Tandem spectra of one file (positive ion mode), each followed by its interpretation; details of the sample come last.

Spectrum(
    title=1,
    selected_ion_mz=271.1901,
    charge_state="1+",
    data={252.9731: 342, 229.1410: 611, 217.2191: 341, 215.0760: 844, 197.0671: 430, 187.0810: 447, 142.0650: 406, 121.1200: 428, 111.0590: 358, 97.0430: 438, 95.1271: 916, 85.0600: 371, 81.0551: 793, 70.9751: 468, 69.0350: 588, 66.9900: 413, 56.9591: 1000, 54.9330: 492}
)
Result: Unassigned. tR 878 s.

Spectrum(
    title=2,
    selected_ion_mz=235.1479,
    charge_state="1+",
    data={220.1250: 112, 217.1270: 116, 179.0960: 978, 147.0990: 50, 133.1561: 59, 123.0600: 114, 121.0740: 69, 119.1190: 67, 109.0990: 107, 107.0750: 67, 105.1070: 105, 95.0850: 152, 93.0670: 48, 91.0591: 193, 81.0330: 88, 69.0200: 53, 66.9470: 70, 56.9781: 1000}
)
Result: Unassigned. tR 878 s.

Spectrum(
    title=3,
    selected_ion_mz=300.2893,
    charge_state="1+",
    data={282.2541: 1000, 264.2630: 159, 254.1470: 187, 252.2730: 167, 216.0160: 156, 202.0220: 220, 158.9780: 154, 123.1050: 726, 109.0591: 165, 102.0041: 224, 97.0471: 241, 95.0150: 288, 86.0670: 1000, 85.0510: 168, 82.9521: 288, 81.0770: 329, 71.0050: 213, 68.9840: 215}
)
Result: Composition C18H38NO2+; not identified further. tR 878 s.

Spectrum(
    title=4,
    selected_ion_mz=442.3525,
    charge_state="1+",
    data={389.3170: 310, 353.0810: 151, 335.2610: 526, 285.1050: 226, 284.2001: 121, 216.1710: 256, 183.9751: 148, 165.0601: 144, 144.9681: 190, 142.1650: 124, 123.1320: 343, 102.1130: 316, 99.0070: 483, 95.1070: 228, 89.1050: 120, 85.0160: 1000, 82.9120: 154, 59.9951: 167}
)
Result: Best ion formula, uncertain: C25H48NO5+. tR 879 s.

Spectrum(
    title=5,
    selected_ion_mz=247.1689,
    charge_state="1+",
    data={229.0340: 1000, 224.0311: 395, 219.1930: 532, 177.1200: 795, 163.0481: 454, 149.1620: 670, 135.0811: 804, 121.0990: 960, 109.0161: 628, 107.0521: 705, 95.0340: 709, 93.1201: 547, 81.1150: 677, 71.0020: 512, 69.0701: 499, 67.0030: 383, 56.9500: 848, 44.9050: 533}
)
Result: Unknown. tR 879 s.

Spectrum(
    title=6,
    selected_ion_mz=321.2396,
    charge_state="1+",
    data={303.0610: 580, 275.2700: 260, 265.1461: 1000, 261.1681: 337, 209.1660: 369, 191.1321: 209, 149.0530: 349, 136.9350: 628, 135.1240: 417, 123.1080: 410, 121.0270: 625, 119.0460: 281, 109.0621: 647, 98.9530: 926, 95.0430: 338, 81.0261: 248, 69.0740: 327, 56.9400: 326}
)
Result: Best ion formula, uncertain: C18H34NaO3+. This ion alone may not settle the call. tR 879 s.

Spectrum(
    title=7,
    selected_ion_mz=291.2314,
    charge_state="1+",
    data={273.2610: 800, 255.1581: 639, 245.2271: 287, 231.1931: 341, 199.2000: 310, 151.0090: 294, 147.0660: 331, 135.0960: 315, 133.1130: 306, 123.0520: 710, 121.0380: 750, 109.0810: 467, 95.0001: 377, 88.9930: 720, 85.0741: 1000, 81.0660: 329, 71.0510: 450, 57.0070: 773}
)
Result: Best ion formula, uncertain: C19H31O2+. A better scan would help confirm this. Some main peaks are unassigned, so the spectrum may be mixed. tR 879 s.

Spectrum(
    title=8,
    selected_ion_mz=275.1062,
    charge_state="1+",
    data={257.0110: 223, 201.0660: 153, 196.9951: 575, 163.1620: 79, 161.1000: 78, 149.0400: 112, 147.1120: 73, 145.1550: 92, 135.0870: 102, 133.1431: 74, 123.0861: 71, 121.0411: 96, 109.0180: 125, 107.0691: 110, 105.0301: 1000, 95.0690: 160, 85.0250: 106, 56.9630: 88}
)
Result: Composition C19H15O2+; not identified further. A better scan would help confirm this. Some main peaks are unassigned, so the spectrum may be mixed. tR 879 s.

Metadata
Sample origin: Homo sapiens
Mass spectrometer: Orbitrap Eclipse
Study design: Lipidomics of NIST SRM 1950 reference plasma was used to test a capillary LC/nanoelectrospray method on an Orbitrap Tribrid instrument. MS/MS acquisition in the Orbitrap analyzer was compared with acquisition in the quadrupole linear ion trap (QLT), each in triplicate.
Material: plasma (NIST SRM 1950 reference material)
Method: MS/MS in quadrupole linear ion trap
Title: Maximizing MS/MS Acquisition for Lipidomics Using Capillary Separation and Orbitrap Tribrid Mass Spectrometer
